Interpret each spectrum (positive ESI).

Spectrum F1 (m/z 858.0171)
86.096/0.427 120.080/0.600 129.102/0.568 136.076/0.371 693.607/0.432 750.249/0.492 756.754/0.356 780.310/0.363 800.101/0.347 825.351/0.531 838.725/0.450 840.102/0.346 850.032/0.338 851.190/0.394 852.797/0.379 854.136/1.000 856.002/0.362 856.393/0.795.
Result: Formula: undetermined. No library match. The spectrum may be mixed. tR 8.2 min. CE 15.

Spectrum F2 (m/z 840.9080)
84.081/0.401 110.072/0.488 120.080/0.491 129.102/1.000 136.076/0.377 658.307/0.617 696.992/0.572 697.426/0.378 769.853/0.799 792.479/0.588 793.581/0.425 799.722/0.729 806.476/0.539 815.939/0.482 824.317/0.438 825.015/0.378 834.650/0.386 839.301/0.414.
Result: Formula: undetermined. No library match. The spectrum may be mixed. tR 7.9 min. CE 15.

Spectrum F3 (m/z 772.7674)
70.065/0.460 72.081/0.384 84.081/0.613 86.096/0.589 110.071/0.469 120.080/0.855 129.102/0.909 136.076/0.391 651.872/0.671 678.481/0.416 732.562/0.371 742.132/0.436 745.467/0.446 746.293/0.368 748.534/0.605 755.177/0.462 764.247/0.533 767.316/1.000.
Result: Formula: undetermined. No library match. The spectrum may be mixed. tR 8.0 min. CE 15.

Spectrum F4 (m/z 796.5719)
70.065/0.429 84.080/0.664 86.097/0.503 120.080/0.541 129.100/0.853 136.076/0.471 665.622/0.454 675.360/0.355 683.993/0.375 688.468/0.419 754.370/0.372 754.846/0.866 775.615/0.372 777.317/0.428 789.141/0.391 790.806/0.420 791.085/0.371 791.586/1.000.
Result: Formula: undetermined. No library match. The spectrum may be mixed. tR 8.0 min. CE 15.

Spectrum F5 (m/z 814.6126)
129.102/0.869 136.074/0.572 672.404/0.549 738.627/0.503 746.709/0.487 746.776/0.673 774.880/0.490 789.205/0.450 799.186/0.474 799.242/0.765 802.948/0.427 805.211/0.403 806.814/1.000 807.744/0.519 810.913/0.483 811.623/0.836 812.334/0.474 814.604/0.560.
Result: Formula: undetermined. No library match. The spectrum may be mixed. tR 8.0 min. CE 15.

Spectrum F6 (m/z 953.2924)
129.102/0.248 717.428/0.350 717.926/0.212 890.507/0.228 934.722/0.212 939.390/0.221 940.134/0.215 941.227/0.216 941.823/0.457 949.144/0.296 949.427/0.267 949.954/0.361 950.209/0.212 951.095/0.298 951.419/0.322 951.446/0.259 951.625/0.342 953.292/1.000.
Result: Reads as multiply charged ion. Another ion of the same compound would help confirm this. The spectrum may be mixed. tR 7.6 min. CE 15.

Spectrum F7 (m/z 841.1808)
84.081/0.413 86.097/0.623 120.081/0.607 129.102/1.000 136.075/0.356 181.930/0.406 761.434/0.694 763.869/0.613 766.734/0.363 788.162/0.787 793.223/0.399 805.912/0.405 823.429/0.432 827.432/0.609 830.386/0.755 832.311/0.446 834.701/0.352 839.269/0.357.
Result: Formula: undetermined. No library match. The spectrum may be mixed. tR 8.2 min. CE 15.

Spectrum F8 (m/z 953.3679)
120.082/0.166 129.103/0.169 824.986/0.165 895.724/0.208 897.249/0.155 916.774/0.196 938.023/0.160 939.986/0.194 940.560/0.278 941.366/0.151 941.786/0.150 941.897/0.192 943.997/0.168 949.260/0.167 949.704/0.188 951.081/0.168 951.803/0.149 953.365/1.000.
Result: Reads as multiply charged ion. Another ion of the same compound would help confirm this. The spectrum may be mixed. tR 7.8 min. CE 15.

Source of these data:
MS platform: Waters SYNAPT G2-S
